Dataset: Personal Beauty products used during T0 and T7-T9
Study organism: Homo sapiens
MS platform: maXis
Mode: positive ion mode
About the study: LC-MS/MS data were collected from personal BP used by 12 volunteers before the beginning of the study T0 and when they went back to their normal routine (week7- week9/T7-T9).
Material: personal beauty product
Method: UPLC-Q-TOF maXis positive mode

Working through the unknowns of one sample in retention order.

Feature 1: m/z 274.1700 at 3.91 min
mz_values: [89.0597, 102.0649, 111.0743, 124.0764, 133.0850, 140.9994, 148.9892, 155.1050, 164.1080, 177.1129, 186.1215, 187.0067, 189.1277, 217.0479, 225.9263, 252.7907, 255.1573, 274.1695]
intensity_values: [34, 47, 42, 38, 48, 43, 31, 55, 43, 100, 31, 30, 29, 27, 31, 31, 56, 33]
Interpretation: By mass alone: 124.0764 C7H10NO+, 102.0649 C3H8N3O+.

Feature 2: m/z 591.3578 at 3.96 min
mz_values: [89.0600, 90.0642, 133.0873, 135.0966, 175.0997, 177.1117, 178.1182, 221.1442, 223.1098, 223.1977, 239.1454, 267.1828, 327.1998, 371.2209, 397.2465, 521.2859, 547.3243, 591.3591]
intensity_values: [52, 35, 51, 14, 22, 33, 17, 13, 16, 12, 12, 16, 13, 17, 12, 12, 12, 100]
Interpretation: [M+H]+ of C26H54O14, probably HO-PEG13-OH, OCCOCCOCCOCCOCCOCCOCCOCCOCCOCCOCCOCCOCCO.

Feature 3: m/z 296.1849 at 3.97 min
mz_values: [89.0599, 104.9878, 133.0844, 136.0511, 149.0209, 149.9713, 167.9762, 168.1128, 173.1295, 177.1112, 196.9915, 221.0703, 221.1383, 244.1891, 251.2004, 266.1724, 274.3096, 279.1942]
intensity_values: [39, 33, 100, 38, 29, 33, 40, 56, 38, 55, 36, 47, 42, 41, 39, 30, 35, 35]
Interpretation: Losses from the precursor: CH2O to 266.1724. By mass alone: 89.0599 C4H9O2+. Often a marker: 89.0599 (polyethylene glycol unit); isomers are possible.

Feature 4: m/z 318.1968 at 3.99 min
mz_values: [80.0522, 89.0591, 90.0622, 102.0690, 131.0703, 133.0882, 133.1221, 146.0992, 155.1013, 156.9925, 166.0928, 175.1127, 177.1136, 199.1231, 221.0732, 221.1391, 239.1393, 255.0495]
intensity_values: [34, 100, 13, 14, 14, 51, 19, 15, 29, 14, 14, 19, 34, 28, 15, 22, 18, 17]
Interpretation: By mass alone: 133.1221 C7H17O2+, 89.0591 C4H9O2+. Often a marker: 89.0591 (polyethylene glycol unit); isomers are possible.

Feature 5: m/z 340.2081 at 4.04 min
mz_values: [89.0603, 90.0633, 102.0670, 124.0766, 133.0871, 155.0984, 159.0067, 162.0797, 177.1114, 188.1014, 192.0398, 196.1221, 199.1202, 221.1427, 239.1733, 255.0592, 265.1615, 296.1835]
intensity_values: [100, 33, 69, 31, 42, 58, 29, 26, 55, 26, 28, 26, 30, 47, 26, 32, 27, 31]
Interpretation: By mass alone: 124.0766 C7H10NO+, 89.0603 C4H9O2+. Often a marker: 89.0603 (polyethylene glycol unit); isomers are possible.

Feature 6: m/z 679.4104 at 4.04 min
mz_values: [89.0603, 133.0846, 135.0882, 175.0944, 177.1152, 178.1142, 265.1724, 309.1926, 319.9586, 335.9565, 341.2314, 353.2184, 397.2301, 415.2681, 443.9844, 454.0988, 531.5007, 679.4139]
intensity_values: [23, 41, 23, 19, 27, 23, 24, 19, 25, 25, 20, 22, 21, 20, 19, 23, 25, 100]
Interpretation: Ion formula probably C30H63O16+. This spectrum alone may not be enough to confirm it. Much of the strong signal is not assigned to this ion.

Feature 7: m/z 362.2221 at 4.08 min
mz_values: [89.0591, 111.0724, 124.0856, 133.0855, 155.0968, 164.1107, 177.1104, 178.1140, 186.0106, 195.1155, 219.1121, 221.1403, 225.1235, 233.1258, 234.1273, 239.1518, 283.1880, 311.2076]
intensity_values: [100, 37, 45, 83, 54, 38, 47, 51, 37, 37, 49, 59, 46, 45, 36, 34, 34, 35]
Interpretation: By mass alone: 89.0591 C4H9O2+. Often a marker: 89.0591 (polyethylene glycol unit); isomers are possible.

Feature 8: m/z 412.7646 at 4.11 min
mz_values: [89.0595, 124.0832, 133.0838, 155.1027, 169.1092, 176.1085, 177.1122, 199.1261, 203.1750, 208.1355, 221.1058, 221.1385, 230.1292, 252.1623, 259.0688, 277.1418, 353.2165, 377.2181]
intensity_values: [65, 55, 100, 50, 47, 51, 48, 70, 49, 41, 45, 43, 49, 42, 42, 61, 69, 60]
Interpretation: By mass alone: 89.0595 C4H9O2+. Often a marker: 89.0595 (polyethylene glycol unit); isomers are possible.

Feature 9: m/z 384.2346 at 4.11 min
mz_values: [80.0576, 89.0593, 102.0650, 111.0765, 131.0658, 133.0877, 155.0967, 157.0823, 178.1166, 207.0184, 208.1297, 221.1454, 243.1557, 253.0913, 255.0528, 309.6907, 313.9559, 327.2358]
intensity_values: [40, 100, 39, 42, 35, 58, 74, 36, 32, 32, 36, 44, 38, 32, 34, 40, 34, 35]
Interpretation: By mass alone: 102.0650 C3H8N3O+, 89.0593 C4H9O2+. Often a marker: 89.0593 (polyethylene glycol unit); isomers are possible.

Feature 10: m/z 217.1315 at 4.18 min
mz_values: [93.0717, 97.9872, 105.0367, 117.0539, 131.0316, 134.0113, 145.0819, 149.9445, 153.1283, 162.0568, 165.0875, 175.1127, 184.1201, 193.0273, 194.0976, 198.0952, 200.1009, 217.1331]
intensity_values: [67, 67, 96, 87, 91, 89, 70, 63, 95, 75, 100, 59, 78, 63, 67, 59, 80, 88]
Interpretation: By mass alone: 153.1283 C10H17O+.

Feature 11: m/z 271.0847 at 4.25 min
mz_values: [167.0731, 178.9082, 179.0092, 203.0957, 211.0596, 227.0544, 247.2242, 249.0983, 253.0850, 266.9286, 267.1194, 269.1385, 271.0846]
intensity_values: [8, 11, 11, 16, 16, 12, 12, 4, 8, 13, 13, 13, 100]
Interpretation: The ion is C16H12N2NaO+. This ion alone may not settle the call.

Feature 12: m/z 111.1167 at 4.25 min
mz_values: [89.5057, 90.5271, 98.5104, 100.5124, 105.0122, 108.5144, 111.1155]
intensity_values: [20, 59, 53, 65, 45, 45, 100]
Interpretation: Ion formula probably C8H15+. This ion alone may not settle the call. Much of the strong signal is not assigned to this ion.

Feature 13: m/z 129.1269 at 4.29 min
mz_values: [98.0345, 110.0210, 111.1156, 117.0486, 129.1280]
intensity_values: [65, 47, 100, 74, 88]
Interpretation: C8H17O+; most likely C8H16O as [M+H]+. No structure assigned.

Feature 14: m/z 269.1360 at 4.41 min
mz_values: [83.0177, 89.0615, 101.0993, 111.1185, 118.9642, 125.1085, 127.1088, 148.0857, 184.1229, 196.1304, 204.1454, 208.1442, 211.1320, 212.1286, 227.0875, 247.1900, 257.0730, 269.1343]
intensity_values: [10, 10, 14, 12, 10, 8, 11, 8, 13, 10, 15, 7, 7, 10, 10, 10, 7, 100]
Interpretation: Losses from the precursor: C3H6 to 227.0875. By mass alone: 125.1085 C7H13N2+.

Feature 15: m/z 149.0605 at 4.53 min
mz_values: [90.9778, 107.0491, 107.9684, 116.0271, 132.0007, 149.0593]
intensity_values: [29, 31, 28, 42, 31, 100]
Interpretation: Ion formula probably C9H9O2+.

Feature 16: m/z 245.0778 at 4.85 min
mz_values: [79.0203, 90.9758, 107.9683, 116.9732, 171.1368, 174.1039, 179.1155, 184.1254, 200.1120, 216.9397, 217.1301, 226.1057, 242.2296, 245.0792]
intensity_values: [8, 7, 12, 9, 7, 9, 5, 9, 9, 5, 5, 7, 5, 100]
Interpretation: The ion is C12H14NaO4+. This ion alone may not settle the call.

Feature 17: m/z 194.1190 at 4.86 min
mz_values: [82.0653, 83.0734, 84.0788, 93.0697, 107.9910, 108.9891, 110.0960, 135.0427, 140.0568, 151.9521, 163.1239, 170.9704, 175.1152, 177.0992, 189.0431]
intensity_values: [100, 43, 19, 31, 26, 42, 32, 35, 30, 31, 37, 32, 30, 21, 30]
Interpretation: By mass alone: 93.0697 C7H9+, 82.0653 C5H8N+.

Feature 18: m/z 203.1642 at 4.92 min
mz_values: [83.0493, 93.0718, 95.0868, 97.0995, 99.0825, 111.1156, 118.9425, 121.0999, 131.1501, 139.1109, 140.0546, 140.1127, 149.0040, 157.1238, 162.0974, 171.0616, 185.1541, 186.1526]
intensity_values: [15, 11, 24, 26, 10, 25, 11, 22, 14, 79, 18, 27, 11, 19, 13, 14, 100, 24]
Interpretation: C11H23O3+; most likely C11H22O3 as [M+H]+. No structure assigned.
Ranked candidates for C11H22O3 [M+H]+: ethyl 3-hydroxy-3-methyloctanoate, CCCCCC(C)(O)CC(=O)OCC: 6%; 8-ethoxycarbonyloctanol, CCOC(=O)CCCCCCCCO: 5%; something else: 89%
Peak assignments: 185.1541: C11H21O2+ (loss of H2O); 139.1109: C9H15O+ (loss of C2H8O2); 121.0999: C9H13+ (loss of C2H10O3); 111.1156: C8H15+ (loss of C3H8O3); 95.0868: C7H11+; 83.0493: C5H7O+

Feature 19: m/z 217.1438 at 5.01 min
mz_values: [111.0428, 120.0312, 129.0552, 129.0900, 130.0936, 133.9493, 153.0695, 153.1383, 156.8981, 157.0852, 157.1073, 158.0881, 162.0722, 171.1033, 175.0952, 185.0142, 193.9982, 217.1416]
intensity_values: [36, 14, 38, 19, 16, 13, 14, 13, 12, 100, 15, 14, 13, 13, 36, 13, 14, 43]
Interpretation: Ion formula probably C11H21O4+.
Peak assignments: 217.1416: C11H21O4+ precursor; 175.0952: C8H15O4+ (loss of C3H6); 157.0852: C8H13O3+ (loss of C3H8O); 129.0900: C7H13O2+ (loss of C4H8O2); 129.0552: C6H9O3+ (loss of C5H12O); 111.0428: C6H7O2+

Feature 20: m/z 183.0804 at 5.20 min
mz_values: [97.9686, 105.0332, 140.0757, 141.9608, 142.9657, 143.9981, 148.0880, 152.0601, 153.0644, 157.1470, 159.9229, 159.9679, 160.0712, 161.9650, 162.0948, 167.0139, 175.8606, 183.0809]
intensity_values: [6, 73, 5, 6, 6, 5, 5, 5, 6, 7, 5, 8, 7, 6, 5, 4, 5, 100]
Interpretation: Tentatively Benzophenone, O=C(c1ccccc1)c1ccccc1 (C13H10O, [M+H]+).
Ranked candidates for C13H10O [M+H]+: Benzophenone, O=C(c1ccccc1)c1ccccc1: 57%; Atractylodin, CC=CC#CC#CC=Cc1ccco1: 6%; something else: 37%
Peak assignments: 183.0809: C13H11O+ precursor; 105.0332: C7H5O+ (loss of C6H6)

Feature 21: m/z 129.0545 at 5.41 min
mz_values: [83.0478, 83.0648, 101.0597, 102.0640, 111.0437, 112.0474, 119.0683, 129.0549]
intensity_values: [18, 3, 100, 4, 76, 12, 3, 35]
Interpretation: C6H9O3+; most likely C6H8O3 as [M+H]+. No structure assigned.
Peak assignments: 129.0549: C6H9O3+ precursor; 111.0437: C6H7O2+ (loss of H2O); 101.0597: C5H9O2+ (loss of CO); 83.0478: C5H7O+ (loss of CH2O2)

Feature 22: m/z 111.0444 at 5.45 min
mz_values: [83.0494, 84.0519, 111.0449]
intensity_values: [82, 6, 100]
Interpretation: C6H7O2+; most likely C6H6O2 as [M+H]+. No structure assigned. A better scan would help confirm this.
Ranked candidates for C6H6O2 [M+H]+: 5-Methylfurfural, Cc1ccc(C=O)o1: 19%; something else: 81%
Peak assignments: 111.0449: C6H7O2+ precursor; 83.0494: C5H7O+ (loss of CO)

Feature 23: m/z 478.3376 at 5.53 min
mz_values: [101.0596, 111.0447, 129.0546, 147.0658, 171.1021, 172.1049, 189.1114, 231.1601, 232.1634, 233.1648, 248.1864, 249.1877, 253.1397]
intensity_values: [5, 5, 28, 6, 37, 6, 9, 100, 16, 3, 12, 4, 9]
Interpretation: Ion formula probably C24H48NO8+.
Peak assignments: 248.1864: C12H26NO4+; 231.1601: C12H23O4+; 189.1114: C9H17O4+; 171.1021: C9H15O3+; 147.0658: C6H11O4+; 129.0546: C6H9O3+; 111.0447: C6H7O2+; 101.0596: C5H9O2+

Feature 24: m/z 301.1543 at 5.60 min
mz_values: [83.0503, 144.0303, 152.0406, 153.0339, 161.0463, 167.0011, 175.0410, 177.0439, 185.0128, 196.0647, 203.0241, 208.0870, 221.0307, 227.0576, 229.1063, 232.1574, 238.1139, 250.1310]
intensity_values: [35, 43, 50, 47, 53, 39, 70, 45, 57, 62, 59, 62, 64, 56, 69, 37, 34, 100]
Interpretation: By mass alone: 83.0503 C5H7O+.

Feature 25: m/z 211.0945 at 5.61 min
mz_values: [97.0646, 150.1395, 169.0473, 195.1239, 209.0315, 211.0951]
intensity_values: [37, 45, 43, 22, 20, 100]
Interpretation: Ion formula probably C9H16NaO4+. This ion alone may not settle the call.
